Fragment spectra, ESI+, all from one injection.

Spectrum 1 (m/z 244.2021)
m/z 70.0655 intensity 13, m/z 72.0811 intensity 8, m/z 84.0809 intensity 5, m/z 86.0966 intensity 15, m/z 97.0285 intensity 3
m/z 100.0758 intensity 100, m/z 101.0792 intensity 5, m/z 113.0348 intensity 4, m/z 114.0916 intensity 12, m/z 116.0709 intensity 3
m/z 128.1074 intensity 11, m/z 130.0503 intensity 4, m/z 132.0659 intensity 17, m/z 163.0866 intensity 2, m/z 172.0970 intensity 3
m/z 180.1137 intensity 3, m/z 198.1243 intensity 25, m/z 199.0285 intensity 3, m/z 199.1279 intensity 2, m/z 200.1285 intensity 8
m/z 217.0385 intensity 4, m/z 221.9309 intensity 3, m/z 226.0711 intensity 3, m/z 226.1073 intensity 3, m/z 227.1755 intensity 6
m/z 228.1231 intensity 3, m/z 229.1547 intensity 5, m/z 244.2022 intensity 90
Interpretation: Likely formula C12H25N3O2 ([M+H]+, ion C12H26N3O2+). Estimated probability 0.89. RT 0.4 min.
Fragment ions: 244.2022 = C12H26N3O2+ (precursor); 227.1755 = C12H23N2O2+ (NH3 lost); 128.1074 = C7H14NO+ (C5H12N2O lost); 114.0916 = C6H12NO+ (C6H14N2O lost); 100.0758 = C5H10NO+ (C7H16N2O lost); 86.0966 = C5H12N+ (C7H14N2O2 lost); 84.0809 = C5H10N+ (C7H16N2O2 lost); 72.0811 = C4H10N+ (C8H16N2O2 lost); 70.0655 = C4H8N+ (C8H18N2O2 lost)
Chance of each structure for C12H25N3O2 [M+H]+: CCC(=O)NCCCCNCCCNC(C)=O (in silico): 0.06; CC(=O)NCCCCCNCCCNC(C)=O (in silico): 0.06; not listed: 0.88

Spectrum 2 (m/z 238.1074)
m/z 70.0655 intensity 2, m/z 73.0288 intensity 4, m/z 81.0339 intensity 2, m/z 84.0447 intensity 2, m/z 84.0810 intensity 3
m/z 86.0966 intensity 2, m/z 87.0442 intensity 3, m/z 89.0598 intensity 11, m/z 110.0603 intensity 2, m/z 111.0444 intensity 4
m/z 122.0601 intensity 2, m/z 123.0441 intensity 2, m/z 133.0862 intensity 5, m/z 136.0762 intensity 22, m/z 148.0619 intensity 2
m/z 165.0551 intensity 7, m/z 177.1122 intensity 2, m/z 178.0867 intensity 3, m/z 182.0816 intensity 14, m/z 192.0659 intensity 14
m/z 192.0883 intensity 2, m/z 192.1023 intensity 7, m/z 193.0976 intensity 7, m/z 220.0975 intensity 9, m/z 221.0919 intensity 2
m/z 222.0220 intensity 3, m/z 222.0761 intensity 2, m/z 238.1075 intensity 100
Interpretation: [M+H]+ of C12H15NO4; a weak lead is 3-(4-hydroxyphenyl)-2-(propanoylamino)propanoic acid, CCC(=O)NC(Cc1ccc(O)cc1)C(=O)O or something close to it. Class: Carboxylic acids and derivatives. Estimated probability 0.64. RT 0.5 min.
Fragment ions: 238.1075 = C12H16NO4+ (precursor); 222.0761 = C11H12NO4+ (CH4 lost); 220.0975 = C12H14NO3+ (H2O lost); 192.1023 = C11H14NO2+ (CH2O2 lost); 192.0659 = C10H10NO3+ (C2H6O lost); 182.0816 = C9H12NO3+ (C3H4O lost); 178.0867 = C10H12NO2+ (C2H4O2 lost); 165.0551 = C9H9O3+ (C3H7NO lost); 136.0762 = C8H10NO+ (C4H6O3 lost); 133.0862 = C6H13O3+ (C6H3NO lost); 123.0441 = C7H7O2+ (C5H9NO2 lost); 122.0601 = C7H8NO+ (C5H8O3 lost); 111.0444 = C6H7O2+ (C6H9NO2 lost); 110.0603 = C6H8NO+ (C6H8O3 lost); 89.0598 = C4H9O2+ (C8H7NO2 lost); 87.0442 = C4H7O2+ (C8H9NO2 lost); 86.0966 = C5H12N+ (C7H4O4 lost); 84.0810 = C5H10N+ (C7H6O4 lost); 84.0447 = C4H6NO+ (C8H10O3 lost); 81.0339 = C5H5O+ (C7H11NO3 lost); 73.0288 = C3H5O2+ (C9H11NO2 lost); 70.0655 = C4H8N+ (C8H8O4 lost)
Chance of each structure for C12H15NO4 [M+H]+: 3-(4-hydroxyphenyl)-2-(propanoylamino)propanoic acid, CCC(=O)NC(Cc1ccc(O)cc1)C(=O)O: 0.41; not listed: 0.59

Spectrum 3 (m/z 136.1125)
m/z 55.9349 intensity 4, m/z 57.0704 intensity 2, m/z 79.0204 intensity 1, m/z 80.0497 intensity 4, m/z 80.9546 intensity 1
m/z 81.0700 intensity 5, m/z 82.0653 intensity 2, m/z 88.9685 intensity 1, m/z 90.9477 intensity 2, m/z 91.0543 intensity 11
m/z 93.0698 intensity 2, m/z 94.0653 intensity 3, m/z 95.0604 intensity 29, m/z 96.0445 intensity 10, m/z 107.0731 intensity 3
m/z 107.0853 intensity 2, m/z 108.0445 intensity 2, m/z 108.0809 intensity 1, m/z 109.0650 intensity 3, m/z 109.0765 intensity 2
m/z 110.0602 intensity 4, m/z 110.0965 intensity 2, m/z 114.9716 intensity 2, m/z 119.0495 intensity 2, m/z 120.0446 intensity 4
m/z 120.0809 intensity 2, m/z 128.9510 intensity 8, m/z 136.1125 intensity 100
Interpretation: The ion is C9H14N+. RT 0.5 min.

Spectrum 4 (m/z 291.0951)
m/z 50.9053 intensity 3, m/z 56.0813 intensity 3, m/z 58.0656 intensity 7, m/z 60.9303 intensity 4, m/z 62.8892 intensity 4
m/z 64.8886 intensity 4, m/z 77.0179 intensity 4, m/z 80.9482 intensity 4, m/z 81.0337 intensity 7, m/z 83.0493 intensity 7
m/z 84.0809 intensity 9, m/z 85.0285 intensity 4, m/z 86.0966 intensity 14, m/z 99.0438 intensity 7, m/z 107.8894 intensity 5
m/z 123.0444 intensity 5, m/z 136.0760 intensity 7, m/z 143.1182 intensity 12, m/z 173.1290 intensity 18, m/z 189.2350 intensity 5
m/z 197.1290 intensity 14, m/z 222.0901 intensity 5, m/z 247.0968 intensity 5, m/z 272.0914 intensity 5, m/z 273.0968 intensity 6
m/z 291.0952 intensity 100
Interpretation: Ion formula probably C12H16N2NaO5+. This ion alone may not settle the call. RT 0.5 min.

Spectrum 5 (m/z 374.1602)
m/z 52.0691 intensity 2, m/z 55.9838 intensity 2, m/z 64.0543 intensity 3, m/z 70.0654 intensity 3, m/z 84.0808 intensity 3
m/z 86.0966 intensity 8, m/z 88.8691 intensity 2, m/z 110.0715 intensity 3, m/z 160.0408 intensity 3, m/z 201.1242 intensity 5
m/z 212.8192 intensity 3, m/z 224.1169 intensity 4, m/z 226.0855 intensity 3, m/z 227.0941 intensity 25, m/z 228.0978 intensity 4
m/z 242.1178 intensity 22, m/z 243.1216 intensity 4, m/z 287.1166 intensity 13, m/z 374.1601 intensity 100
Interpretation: Precursor loses C5H8O4 to 242.1178. Fragments with one fitting formula: 110.0715 C5H8N3+, 86.0966 C5H12N+, 84.0808 C5H10N+, 70.0654 C4H8N+. Commonly read as 86.0966 (leucine or isoleucine immonium), though other structures fit. No confident formula. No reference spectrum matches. RT 0.6 min.

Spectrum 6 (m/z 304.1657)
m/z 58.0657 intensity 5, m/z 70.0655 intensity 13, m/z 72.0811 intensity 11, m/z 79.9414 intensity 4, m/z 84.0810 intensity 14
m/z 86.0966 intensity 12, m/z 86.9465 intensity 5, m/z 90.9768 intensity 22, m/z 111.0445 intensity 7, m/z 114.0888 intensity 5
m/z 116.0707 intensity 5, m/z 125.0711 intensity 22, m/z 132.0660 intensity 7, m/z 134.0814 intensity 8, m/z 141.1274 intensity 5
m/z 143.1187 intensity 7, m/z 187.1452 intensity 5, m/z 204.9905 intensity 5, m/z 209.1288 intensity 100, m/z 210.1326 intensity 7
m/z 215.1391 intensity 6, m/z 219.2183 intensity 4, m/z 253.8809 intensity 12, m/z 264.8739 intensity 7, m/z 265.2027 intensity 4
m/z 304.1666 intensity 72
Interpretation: Likely formula C16H21N3O3 ([M+H]+, ion C16H22N3O3+). This scan alone may not settle the call. Estimated probability 0.84. RT 0.6 min.
Fragment ions: 304.1666 = C16H22N3O3+ (precursor); 215.1391 = C10H19N2O3+ (C6H3N lost); 209.1288 = C11H17N2O2+ (C5H5NO lost); 143.1187 = C7H15N2O+ (C9H7NO2 lost); 141.1274 = C9H17O+ (C7H5N3O2 lost); 134.0814 = C5H12NO3+ (C11H10N2 lost); 132.0660 = C5H10NO3+ (C11H12N2 lost); 125.0711 = C6H9N2O+ (C10H13NO2 lost); 116.0707 = C5H10NO2+ (C11H12N2O lost); 111.0445 = C6H7O2+ (C10H15N3O lost); 86.0966 = C5H12N+; 84.0810 = C5H10N+; 72.0811 = C4H10N+; 70.0655 = C4H8N+; 58.0657 = C3H8N+

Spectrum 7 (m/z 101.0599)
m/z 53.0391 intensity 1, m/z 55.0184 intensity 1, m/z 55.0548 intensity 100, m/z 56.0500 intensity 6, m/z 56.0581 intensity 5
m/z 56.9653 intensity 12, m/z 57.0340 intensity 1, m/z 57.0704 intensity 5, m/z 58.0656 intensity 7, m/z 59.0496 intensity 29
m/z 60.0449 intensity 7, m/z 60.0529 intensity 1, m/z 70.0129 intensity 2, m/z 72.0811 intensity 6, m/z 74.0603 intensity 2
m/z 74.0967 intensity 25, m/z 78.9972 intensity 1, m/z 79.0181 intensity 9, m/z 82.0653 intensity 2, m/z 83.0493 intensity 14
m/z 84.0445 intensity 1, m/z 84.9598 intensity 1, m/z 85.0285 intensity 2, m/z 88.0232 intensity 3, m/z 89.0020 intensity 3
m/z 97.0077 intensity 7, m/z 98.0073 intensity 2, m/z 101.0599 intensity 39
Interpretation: Tentatively 5-valerolactone, O=C1CCCCO1 (C5H8O2, [M+H]+). Class: Lactones. This scan alone may not settle the call. Estimated probability 0.60. RT 0.9 min.
Fragment ions: 101.0599 = C5H9O2+ (precursor); 83.0493 = C5H7O+ (H2O lost); 59.0496 = C3H7O+ (C2H2O lost); 57.0704 = C4H9+ (CO2 lost); 55.0548 = C4H7+ (CH2O2 lost)
Chance of each structure for C5H8O2 [M+H]+: 5-valerolactone, O=C1CCCCO1: 0.60; Gamma-Valerolactone, CC1CCC(=O)O1: 0.05; not listed: 0.35

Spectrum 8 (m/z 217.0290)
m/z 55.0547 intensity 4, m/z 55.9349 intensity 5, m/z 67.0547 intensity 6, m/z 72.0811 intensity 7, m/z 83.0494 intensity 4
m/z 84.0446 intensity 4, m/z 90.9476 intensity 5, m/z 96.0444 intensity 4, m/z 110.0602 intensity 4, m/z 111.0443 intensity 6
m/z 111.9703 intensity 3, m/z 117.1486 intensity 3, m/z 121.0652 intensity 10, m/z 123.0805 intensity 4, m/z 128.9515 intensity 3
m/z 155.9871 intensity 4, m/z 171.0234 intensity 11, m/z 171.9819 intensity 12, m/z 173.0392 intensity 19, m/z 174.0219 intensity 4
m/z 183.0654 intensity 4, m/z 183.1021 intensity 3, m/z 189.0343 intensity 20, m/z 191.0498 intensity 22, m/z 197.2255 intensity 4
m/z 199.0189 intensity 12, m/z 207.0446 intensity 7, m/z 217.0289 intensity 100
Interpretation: Precursor loses H2O to 199.0189, CO to 189.0343, CO2 to 173.0392, CH2O2 to 171.0234. Fragments with one fitting formula: 111.0443 C6H7O2+, 110.0602 C6H8NO+, 96.0444 C5H6NO+, 84.0446 C4H6NO+, 83.0494 C5H7O+, 67.0547 C5H7+, 55.0547 C4H7+. Commonly read as 84.0446 (glutamate or glutamine fragment), though other structures fit. No confident formula. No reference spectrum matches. RT 0.9 min.

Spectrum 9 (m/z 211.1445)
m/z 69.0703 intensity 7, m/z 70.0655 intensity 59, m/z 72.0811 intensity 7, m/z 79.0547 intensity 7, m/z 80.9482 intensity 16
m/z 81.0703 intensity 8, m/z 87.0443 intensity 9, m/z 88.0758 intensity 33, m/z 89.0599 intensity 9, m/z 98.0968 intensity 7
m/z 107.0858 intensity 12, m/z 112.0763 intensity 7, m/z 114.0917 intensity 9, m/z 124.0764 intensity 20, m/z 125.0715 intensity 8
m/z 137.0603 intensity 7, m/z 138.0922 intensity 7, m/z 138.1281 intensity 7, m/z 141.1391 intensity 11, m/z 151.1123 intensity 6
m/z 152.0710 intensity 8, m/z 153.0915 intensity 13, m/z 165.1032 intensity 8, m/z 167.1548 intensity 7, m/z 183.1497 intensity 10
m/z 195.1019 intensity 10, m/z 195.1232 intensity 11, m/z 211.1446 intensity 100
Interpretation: Ion formula probably C11H19N2O2+. Estimated probability 0.84. RT 2.5 min.
Fragment ions: 211.1446 = C11H19N2O2+ (precursor); 183.1497 = C10H19N2O+ (CO lost); 167.1548 = C10H19N2+ (CO2 lost); 165.1032 = C9H13N2O+ (C2H6O lost); 153.0915 = C9H13O2+ (C2H6N2 lost); 152.0710 = C8H10NO2+ (C3H9N lost); 151.1123 = C10H15O+ (CH4N2O lost); 141.1391 = C8H17N2+ (C3H2O2 lost); 138.1281 = C9H16N+ (C2H3NO2 lost); 138.0922 = C8H12NO+ (C3H7NO lost); 137.0603 = C8H9O2+ (C3H10N2 lost); 125.0715 = C6H9N2O+ (C5H10O lost); 124.0764 = C7H10NO+ (C4H9NO lost); 114.0917 = C6H12NO+ (C5H7NO lost); 112.0763 = C6H10NO+ (C5H9NO lost); 107.0858 = C8H11+ (C3H8N2O2 lost); 98.0968 = C6H12N+ (C5H7NO2 lost); 88.0758 = C4H10NO+ (C7H9NO lost); 87.0443 = C4H7O2+ (C7H12N2 lost); 81.0703 = C6H9+ (C5H10N2O2 lost); 79.0547 = C6H7+ (C5H12N2O2 lost); 72.0811 = C4H10N+ (C7H9NO2 lost); 70.0655 = C4H8N+ (C7H11NO2 lost); 69.0703 = C5H9+ (C6H10N2O2 lost)

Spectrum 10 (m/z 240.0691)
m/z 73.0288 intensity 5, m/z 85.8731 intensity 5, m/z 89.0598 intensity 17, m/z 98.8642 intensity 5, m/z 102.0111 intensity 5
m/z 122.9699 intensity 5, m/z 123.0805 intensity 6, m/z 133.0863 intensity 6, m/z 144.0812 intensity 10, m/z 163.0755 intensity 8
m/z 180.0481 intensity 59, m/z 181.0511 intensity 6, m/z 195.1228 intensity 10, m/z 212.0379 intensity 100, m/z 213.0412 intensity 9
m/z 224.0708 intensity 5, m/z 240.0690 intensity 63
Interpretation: Ion formula probably C11H14NO3S+. The call may need more than this one scan. Estimated probability 0.69. RT 2.7 min.
Fragment ions: 240.0690 = C11H14NO3S+ (precursor); 212.0379 = C9H10NO3S+ (C2H4 lost); 180.0481 = C9H10NOS+ (C2H4O2 lost); 163.0755 = C10H11O2+ (CH3NOS lost); 144.0812 = C10H10N+ (CH4O3S lost); 123.0805 = C8H11O+ (C3H3NO2S lost); 73.0288 = C3H5O2+ (C8H9NOS lost)

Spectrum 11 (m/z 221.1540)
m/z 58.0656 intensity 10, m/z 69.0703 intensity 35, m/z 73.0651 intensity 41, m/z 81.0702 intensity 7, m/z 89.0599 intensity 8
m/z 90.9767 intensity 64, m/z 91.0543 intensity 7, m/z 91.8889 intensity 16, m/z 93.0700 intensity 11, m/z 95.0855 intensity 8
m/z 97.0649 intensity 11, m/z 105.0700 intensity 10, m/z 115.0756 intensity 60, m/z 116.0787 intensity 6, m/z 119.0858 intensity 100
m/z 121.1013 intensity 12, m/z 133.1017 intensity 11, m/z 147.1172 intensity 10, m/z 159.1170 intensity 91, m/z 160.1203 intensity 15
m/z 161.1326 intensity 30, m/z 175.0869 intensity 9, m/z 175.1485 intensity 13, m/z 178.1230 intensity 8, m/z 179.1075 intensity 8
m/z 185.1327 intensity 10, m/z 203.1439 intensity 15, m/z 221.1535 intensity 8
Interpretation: Likely formula C14H20O2 ([M+H]+, ion C14H21O2+). Estimated probability 0.87. RT 2.8 min.
Fragment ions: 221.1535 = C14H21O2+ (precursor); 203.1439 = C14H19O+ (H2O lost); 185.1327 = C14H17+ (2 H2O lost); 179.1075 = C11H15O2+ (C3H6 lost); 175.1485 = C13H19+ (CH2O2 lost); 161.1326 = C12H17+ (C2H4O2 lost); 159.1170 = C12H15+ (C2H6O2 lost); 147.1172 = C11H15+ (C3H6O2 lost); 133.1017 = C10H13+ (C4H8O2 lost); 121.1013 = C9H13+ (C5H8O2 lost); 119.0858 = C9H11+ (C5H10O2 lost); 115.0756 = C6H11O2+ (C8H10 lost); 105.0700 = C8H9+ (C6H12O2 lost); 97.0649 = C6H9O+ (C8H12O lost); 95.0855 = C7H11+ (C7H10O2 lost); 93.0700 = C7H9+ (C7H12O2 lost); 91.0543 = C7H7+ (C7H14O2 lost); 81.0702 = C6H9+ (C8H12O2 lost); 73.0651 = C4H9O+ (C10H12O lost); 69.0703 = C5H9+ (C9H12O2 lost)

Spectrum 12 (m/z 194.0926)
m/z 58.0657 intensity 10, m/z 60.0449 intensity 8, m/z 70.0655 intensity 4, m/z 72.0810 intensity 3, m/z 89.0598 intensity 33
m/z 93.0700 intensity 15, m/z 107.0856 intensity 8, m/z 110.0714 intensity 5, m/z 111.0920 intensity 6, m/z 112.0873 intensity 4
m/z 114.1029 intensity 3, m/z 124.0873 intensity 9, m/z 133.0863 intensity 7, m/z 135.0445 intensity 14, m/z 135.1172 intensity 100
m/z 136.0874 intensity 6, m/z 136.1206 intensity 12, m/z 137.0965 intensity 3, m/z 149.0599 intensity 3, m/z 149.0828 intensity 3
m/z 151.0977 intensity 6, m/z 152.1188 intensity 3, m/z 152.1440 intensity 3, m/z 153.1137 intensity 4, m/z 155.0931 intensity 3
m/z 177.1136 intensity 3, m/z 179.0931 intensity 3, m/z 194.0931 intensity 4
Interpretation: Ion formula probably C9H12N3O2+. The call may need more than this one scan. RT 7.2 min.

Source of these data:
Organism: Homo sapiens
Mass spectrometer: Q Exactive
Preparation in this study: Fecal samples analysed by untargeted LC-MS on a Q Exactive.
Sample metadata: material: feces; clinical group: inflammatory bowel disease
Data set: IBD Stool Samples Metabolomics
